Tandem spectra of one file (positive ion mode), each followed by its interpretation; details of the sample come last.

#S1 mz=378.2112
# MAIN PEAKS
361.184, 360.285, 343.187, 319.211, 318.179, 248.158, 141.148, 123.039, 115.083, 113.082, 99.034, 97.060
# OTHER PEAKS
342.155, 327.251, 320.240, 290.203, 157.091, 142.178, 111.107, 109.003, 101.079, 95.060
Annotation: Mass differences fit NH3 to 361.184. By mass alone: 95.060 C5H7N2+. It comes off at 23.3 min.

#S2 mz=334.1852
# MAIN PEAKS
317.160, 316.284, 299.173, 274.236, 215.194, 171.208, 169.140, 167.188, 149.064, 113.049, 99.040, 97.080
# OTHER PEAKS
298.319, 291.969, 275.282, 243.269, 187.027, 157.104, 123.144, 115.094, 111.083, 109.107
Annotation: Mass differences fit NH3 to 317.160. It comes off at 22.7 min.

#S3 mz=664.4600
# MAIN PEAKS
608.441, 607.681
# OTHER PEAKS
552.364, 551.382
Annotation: Ion formula probably C42H64O4P+. What was isolated is the M+1 isotope of that ion. It comes off at 23.0 min.

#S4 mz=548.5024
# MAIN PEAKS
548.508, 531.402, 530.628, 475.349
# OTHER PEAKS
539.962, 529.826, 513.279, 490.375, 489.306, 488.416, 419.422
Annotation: Ion formula probably C35H66NO3+. A better scan would help confirm this. Much of the strong signal is not assigned to this ion. It comes off at 23.5 min.

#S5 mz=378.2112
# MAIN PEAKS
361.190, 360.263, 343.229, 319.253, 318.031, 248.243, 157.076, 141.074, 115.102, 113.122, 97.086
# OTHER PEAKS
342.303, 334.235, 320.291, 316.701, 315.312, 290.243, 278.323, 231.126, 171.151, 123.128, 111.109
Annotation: Ion formula probably C17H32NO8+. A better scan would help confirm this. It comes off at 22.5 min.

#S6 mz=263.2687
# MAIN PEAKS
132.138 [C7H18NO+]
# OTHER PEAKS
104.992
Annotation: Ion formula probably C14H35N2O2+. It comes off at 22.7 min.

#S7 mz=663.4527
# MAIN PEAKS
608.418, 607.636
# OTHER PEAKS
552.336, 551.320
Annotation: The ion is C42H64O4P+. A better scan would help confirm this. It comes off at 22.8 min.

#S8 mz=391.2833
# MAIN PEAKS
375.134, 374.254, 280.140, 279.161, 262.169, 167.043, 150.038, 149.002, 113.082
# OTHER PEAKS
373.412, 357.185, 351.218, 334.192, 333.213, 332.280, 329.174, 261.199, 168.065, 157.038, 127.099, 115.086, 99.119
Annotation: Ion formula probably C24H39O4+. A better scan would help confirm this. Much of the strong signal is not assigned to this ion. It comes off at 22.6 min.

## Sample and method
Instrument: LTQ Velos ETD
Study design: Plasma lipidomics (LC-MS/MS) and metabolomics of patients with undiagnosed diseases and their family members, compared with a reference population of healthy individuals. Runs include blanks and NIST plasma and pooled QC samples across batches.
Run type: blank
Method: LC-MS/MS lipidomics, positive mode
Study: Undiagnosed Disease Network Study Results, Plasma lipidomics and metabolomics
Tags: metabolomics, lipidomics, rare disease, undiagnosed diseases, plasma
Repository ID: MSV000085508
